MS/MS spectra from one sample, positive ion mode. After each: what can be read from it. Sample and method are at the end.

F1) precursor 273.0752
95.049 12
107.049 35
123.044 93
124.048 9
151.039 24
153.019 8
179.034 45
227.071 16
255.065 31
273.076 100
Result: [M+H]+ of C15H12O5; best candidate, uncertain: BIDD:ER0071, O=C1c2c(O)cc(O)cc2OCC1c1ccc(O)cc1. Likely class: Isoflavonoids. tR 3.4 min.
Possible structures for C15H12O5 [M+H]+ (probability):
- BIDD:ER0071, O=C1c2c(O)cc(O)cc2OCC1c1ccc(O)cc1: 0.52
- 6-Hydroxydihydrodaidzein, O=C1c2cc(O)c(O)cc2OCC1c1ccc(O)cc1: 0.18
- 8-Hydroxydihydrodaidzein, O=C1c2ccc(O)c(O)c2OCC1c1ccc(O)cc1: 0.05
- 7,8-dihydroxy-3-(4-hydroxyphenyl)-3,4-dihydrochromen-2-one, O=C1Oc2c(ccc(O)c2O)CC1c1ccc(O)cc1: 0.04
- not listed: 0.21
Assigned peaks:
- 273.076: precursor
- 255.065: C15H11O4+ (loss of H2O)
- 227.071: C14H11O3+ (loss of CH2O2)
- 179.034: C9H7O4+ (loss of C6H6O)
- 153.019: C7H5O4+
- 151.039: C8H7O3+
- 123.044: C7H7O2+
- 107.049: C7H7O+
- 95.049: C6H7O+

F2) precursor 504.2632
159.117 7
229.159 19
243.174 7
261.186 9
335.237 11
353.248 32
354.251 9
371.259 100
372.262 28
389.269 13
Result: Ion formula C24H42NO8S+; adduct and structure open. tR 3.5 min.

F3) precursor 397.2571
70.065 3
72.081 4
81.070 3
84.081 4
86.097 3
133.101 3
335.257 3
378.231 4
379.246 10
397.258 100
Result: Losses from the precursor: H2O to 379.246. By mass alone: 133.101 C10H13+, 86.097 C5H12N+, 84.081 C5H10N+, 81.070 C6H9+, 72.081 C4H10N+, 70.065 C4H8N+. tR 3.5 min.

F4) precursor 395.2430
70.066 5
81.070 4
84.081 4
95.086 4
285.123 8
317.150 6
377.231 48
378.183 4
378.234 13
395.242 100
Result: Losses from the precursor: H2O to 377.231. By mass alone: 95.086 C7H11+, 84.081 C5H10N+, 81.070 C6H9+, 70.066 C4H8N+. tR 3.5 min.

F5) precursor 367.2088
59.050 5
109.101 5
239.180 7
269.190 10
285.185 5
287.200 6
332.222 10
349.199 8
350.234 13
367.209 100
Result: Losses from the precursor: H2O to 349.199. By mass alone: 109.101 C8H13+, 59.050 C3H7O+. tR 3.6 min.

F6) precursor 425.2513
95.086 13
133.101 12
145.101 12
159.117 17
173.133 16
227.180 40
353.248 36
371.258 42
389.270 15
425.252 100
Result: Best ion formula, uncertain: C21H38NaO7+. Another ion of the same compound would help confirm this. tR 3.6 min.
Assigned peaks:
- 425.252: precursor
- 227.180: C17H23+
- 173.133: C13H17+
- 159.117: C12H15+
- 145.101: C11H13+
- 133.101: C10H13+
- 95.086: C7H11+

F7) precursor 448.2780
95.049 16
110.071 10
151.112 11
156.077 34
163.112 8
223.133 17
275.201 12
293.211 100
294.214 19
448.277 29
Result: By mass alone: 151.112 C10H15O+. tR 3.6 min.

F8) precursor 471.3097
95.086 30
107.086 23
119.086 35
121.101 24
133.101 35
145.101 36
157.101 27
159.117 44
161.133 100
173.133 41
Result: C29H43O5+; most likely C29H42O5 as [M+H]+. No structure assigned. tR 3.6 min.
Assigned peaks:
- 173.133: C13H17+
- 161.133: C12H17+
- 159.117: C12H15+
- 157.101: C12H13+
- 145.101: C11H13+
- 133.101: C10H13+
- 121.101: C9H13+
- 119.086: C9H11+
- 107.086: C8H11+
- 95.086: C7H11+

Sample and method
Organism: Mus musculus
Mass spectrometer: Q Exactive
Strain: C57BL/6N
Material: feces
Method: C18 UHPLC, Q Exactive, positive mode
Project: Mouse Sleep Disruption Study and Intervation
Tags: Sleep Disruption
Repository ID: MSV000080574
